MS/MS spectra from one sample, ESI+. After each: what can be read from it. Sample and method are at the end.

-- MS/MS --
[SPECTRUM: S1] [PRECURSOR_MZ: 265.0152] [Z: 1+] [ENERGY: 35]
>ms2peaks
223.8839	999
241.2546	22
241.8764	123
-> Reads as inorganic or metal-containing ion. A better scan would help confirm this. It comes off at 585 s.

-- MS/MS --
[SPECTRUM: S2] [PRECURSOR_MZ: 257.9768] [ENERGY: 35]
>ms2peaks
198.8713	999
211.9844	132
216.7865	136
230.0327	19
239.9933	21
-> Reads as inorganic or metal-containing ion. It comes off at 569 s.

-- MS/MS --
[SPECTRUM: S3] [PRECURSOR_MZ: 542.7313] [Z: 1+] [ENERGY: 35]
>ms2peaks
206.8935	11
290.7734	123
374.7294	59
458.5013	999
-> Reads as inorganic or metal-containing ion. It comes off at 645 s.

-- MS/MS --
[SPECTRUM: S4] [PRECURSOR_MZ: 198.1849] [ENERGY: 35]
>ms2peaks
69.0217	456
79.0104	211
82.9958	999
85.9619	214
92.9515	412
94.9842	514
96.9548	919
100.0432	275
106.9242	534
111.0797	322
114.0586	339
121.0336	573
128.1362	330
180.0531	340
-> Best ion formula, uncertain: C12H24NO+. Some main peaks are unassigned, so the spectrum may be mixed. It comes off at 546 s.

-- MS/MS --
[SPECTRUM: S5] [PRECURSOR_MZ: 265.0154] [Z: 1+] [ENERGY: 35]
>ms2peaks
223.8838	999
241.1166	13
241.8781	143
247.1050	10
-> Reads as inorganic or metal-containing ion. It comes off at 609 s.

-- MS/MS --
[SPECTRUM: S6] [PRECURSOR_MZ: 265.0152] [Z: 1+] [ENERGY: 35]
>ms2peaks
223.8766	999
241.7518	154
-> Reads as inorganic or metal-containing ion. A better scan would help confirm this. It comes off at 562 s.

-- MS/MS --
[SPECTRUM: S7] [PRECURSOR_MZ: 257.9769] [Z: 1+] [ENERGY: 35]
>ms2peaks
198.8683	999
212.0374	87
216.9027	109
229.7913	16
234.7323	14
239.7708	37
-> Reads as inorganic or metal-containing ion. It comes off at 590 s.

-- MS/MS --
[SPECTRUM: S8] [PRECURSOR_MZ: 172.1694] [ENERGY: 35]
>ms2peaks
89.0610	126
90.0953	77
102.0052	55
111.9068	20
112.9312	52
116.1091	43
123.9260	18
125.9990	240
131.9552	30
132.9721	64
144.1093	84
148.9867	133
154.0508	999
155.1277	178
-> Best ion formula, uncertain: C10H22NO+. A better scan would help confirm this. Some main peaks are unassigned, so the spectrum may be mixed. It comes off at 531 s.

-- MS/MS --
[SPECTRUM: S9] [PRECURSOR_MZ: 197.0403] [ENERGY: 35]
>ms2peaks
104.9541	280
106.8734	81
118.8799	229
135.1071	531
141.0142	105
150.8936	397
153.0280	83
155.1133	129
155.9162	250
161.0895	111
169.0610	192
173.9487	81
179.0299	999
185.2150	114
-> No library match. Formula: undetermined. Losses from the precursor: H2O to 179.0299. It comes off at 555 s.

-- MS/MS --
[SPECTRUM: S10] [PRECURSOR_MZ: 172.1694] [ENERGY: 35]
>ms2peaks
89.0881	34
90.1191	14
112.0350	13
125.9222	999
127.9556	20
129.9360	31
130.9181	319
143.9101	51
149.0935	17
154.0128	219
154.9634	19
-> Best ion formula, uncertain: C10H22NO+. Some main peaks are unassigned, so the spectrum may be mixed. It comes off at 624 s.

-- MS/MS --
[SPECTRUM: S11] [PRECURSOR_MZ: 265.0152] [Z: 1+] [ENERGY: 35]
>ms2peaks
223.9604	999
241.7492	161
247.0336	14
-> Reads as inorganic or metal-containing ion. A better scan would help confirm this. It comes off at 557 s.

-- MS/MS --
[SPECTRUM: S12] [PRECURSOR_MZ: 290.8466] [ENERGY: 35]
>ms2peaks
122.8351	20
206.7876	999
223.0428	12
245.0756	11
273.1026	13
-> Reads as inorganic or metal-containing ion. A better scan would help confirm this. It comes off at 637 s.

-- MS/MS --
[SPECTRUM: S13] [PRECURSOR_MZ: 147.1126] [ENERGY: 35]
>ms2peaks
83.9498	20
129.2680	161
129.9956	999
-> Best ion formula, uncertain: C6H15N2O2+. A better scan would help confirm this. Some main peaks are unassigned, so the spectrum may be mixed. It comes off at 631 s.

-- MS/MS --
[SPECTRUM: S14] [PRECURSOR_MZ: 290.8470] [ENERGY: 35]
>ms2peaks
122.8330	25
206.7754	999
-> Reads as inorganic or metal-containing ion. A better scan would help confirm this. It comes off at 639 s.

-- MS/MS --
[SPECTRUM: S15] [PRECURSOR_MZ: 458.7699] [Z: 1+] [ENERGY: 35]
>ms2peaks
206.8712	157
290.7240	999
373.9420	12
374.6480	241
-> Reads as inorganic or metal-containing ion. A better scan would help confirm this. It comes off at 644 s.

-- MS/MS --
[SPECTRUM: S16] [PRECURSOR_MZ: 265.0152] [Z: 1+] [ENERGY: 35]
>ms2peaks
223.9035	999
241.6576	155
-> Reads as inorganic or metal-containing ion. A better scan would help confirm this. It comes off at 559 s.

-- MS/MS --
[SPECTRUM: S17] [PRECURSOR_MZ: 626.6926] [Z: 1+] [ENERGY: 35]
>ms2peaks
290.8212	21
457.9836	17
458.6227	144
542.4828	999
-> Reads as inorganic or metal-containing ion. A better scan would help confirm this. It comes off at 645 s.

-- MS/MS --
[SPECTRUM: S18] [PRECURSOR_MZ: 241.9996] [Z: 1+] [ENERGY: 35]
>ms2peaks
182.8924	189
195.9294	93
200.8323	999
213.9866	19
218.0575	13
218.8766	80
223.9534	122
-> Reads as inorganic or metal-containing ion. It comes off at 593 s.

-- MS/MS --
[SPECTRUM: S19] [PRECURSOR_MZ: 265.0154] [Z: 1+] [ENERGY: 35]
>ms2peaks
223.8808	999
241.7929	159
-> Reads as inorganic or metal-containing ion. It comes off at 583 s.

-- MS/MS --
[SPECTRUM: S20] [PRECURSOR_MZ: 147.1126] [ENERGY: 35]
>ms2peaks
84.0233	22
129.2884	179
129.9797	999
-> Best ion formula, uncertain: C6H15N2O2+. A better scan would help confirm this. Some main peaks are unassigned, so the spectrum may be mixed. It comes off at 624 s.

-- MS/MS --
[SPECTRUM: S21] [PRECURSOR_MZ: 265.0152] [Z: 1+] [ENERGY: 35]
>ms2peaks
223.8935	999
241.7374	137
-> Reads as inorganic or metal-containing ion. A better scan would help confirm this. It comes off at 587 s.

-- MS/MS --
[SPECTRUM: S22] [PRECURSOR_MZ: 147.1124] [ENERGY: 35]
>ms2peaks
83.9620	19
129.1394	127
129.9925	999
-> Best ion formula, uncertain: C6H15N2O2+. Some main peaks are unassigned, so the spectrum may be mixed. It comes off at 627 s.

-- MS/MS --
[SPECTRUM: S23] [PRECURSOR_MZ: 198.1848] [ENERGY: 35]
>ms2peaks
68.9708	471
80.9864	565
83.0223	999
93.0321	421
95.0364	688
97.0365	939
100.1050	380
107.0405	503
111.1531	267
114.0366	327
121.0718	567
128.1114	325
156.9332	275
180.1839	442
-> Best ion formula, uncertain: C12H24NO+. Some main peaks are unassigned, so the spectrum may be mixed. It comes off at 625 s.

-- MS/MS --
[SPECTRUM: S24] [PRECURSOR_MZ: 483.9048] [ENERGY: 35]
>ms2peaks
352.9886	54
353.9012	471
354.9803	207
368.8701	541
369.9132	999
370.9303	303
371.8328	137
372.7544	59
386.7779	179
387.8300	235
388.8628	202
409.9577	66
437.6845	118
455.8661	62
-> Reads as inorganic or metal-containing ion. It comes off at 604 s.

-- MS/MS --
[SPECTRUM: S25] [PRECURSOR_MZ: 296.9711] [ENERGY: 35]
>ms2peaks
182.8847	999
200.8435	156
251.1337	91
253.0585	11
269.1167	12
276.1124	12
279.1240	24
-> Reads as inorganic or metal-containing ion. It comes off at 590 s.

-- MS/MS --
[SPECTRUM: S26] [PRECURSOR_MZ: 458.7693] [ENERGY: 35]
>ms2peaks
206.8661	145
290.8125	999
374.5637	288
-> Reads as inorganic or metal-containing ion. A better scan would help confirm this. It comes off at 640 s.

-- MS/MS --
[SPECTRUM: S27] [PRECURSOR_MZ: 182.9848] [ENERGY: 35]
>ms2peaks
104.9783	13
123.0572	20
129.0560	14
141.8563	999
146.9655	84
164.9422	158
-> Reads as inorganic or metal-containing ion. The spectrum may be mixed. It comes off at 548 s.

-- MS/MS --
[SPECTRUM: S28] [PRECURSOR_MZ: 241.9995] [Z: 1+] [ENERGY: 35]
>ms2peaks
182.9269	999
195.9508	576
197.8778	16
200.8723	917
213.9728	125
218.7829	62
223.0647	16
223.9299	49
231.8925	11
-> Reads as inorganic or metal-containing ion. It comes off at 569 s.

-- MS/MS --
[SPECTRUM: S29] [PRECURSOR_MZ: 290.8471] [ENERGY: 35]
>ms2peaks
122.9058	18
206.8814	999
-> Reads as inorganic or metal-containing ion. A better scan would help confirm this. It comes off at 644 s.

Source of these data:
Listed for the study as a whole: Petroselinum crispum, blank sample
Mass spectrometer: LTQ-FT (Thermo Fisher Scientific)
Sample: tissue: shoot; treatment: greenhouse grown, 34S labeled; cultivar: Paramount; organism: Petroselinum crispum
Title: LC-MS analysis of parsley
Repository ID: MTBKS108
